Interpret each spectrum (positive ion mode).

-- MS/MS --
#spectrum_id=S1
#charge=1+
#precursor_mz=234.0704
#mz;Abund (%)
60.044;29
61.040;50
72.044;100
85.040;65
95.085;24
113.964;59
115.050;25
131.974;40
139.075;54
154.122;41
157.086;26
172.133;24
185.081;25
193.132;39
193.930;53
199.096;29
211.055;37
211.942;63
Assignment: Fragments with one fitting formula: 115.050 C4H7N2O2+, 85.040 C3H5N2O+, 72.044 C3H6NO+, 60.044 C2H6NO+. Formula: undetermined. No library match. Retention 109 s.

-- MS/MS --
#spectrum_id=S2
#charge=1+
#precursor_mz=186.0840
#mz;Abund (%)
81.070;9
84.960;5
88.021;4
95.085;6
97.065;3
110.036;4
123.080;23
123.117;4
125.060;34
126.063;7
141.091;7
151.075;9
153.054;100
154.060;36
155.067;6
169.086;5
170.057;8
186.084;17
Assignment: Likely formula C9H12O4 ([M+H]+, ion C9H13O4+). The selected precursor is its M+1 isotope peak. (p = 0.92). Retention 110 s.

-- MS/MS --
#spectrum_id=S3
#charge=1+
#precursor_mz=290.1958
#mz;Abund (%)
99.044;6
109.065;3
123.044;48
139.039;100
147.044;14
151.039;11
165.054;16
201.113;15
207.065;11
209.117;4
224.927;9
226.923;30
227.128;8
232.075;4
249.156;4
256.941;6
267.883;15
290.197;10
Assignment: Tentative composition C14H28NO5+. A better scan would help confirm this. (p = 0.71). Retention 110 s.
Peaks: m/z 290.197 C14H28NO5+ precursor | m/z 227.128 C12H19O4+ loss of C2H9NO | m/z 209.117 C12H17O3+ loss of C2H11NO2 | m/z 201.113 C10H17O4+ loss of C4H11NO | m/z 151.039 C8H7O3+ | m/z 147.044 C9H7O2+ | m/z 139.039 C7H7O3+ | m/z 123.044 C7H7O2+ | m/z 99.044 C5H7O2+

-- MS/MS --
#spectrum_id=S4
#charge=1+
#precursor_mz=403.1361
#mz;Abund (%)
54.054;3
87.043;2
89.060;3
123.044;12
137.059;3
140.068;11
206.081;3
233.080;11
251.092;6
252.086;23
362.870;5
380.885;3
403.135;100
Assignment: Tentative composition C19H24NaO8+. A better scan would help confirm this. Retention 111 s.

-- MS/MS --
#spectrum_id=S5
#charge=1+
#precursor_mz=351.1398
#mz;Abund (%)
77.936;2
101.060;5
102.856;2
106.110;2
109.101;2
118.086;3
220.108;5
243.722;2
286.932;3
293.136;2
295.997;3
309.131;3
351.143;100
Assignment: Tentative composition C16H24NaO7+. A better scan would help confirm this. (p = 0.67). Retention 111 s.
Peaks: m/z 351.143 C16H24NaO7+ precursor | m/z 309.131 C14H22NaO6+ loss of C2H2O | m/z 293.136 C14H22NaO5+ loss of C2H2O2 | m/z 109.101 C8H13+ | m/z 101.060 C5H9O2+

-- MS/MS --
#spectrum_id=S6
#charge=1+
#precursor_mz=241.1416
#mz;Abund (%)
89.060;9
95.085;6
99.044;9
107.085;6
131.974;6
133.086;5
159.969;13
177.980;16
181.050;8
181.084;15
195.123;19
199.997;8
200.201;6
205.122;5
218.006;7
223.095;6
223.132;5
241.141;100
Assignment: Neutral losses: H2O to 223.132. Fragments with one fitting formula: 133.086 C6H13O3+, 107.085 C8H11+, 99.044 C5H7O2+, 95.085 C7H11+, 89.060 C4H9O2+. Formula: undetermined. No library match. Retention 112 s.

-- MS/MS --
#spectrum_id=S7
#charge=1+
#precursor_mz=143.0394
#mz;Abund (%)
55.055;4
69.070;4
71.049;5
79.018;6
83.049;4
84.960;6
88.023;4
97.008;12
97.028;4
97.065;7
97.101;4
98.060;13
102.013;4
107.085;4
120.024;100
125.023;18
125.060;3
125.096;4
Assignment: Fragments with one fitting formula: 98.060 C5H8NO+, 97.065 C6H9O+, 71.049 C4H7O+. Formula: undetermined. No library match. Retention 114 s.

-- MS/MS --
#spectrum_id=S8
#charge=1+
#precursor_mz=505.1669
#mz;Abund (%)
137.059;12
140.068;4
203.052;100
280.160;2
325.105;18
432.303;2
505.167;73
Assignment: [M+Na]+ of C23H30O11; a weak lead is Hovetrichoside A, COc1cc(C(CO)C(OC2OC(CO)C(O)C(O)C2O)c2ccc(O)c(OC)c2)ccc1O or something close to it. (p = 0.60). Retention 116 s.
Peaks: m/z 505.167 C23H30NaO11+ precursor | m/z 325.105 C17H18NaO5+ | m/z 203.052 C6H12NaO6+ | m/z 137.059 C8H9O2+
Chance of each structure for C23H30O11 [M+Na]+: Hovetrichoside A, COc1cc(C(CO)C(OC2OC(CO)C(O)C(O)C2O)c2ccc(O)c(OC)c2)ccc1O 0.60 | other 0.40

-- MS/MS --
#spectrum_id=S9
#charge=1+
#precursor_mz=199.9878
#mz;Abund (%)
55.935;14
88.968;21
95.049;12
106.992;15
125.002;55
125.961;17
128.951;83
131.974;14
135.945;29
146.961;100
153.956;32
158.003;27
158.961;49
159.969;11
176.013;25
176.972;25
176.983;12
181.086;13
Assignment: Reads as iron adduct ion (FeC5H8N2O3+). (p = 0.95). Retention 116 s.

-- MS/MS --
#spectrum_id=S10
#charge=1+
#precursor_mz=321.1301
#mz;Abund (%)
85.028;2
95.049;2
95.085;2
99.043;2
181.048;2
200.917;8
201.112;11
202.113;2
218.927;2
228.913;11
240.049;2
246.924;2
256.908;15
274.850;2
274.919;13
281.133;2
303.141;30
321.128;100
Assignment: Fragments with one fitting formula: 99.043 C5H7O2+, 95.085 C7H11+, 95.049 C6H7O+. Formula: undetermined. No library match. Retention 116 s.

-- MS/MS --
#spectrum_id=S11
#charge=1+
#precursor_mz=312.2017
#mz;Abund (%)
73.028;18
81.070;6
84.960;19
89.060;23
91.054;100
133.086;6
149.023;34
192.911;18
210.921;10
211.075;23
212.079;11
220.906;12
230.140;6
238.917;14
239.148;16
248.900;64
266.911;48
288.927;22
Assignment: Tentative composition C13H30NO7+. A better scan would help confirm this. Retention 119 s.

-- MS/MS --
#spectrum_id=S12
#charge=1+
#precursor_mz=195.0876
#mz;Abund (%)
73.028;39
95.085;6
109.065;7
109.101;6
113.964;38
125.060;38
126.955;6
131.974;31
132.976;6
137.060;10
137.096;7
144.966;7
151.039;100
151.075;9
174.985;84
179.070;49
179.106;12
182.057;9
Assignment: Fragments with one fitting formula: 137.096 C9H13O+, 137.060 C8H9O2+, 125.060 C7H9O2+, 73.028 C3H5O2+. Formula: undetermined. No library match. Retention 120 s.

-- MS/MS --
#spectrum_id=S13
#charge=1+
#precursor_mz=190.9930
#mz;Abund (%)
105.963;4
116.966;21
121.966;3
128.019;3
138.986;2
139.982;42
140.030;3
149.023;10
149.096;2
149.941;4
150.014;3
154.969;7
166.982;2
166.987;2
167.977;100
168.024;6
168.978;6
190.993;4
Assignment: Reads as inorganic or metal-containing ion. (p = 0.80). Retention 120 s.

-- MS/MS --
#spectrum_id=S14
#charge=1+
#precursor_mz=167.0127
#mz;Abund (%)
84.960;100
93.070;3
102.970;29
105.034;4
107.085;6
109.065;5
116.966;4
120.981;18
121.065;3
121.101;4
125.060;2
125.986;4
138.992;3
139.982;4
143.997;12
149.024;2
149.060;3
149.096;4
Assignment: Reads as inorganic or metal-containing ion. (p = 0.80). Retention 120 s.

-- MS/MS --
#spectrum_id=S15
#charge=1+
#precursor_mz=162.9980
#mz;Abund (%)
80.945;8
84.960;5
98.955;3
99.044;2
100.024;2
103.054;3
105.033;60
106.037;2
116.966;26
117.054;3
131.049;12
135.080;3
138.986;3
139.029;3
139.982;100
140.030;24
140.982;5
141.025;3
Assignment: Reads as inorganic or metal-containing ion. A better scan would help confirm this. (p = 0.78). Retention 120 s.

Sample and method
Source given for the study: built environment
Instrument: Q Exactive
Preparation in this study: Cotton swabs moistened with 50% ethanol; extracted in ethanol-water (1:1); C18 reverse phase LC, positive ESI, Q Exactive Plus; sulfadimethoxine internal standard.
Extract: 50% ethanol
Material: metal surface swab
Method: C18 positive ESI Q Exactive Plus
Setting: research building
Surface location: door_handle_lab
Study: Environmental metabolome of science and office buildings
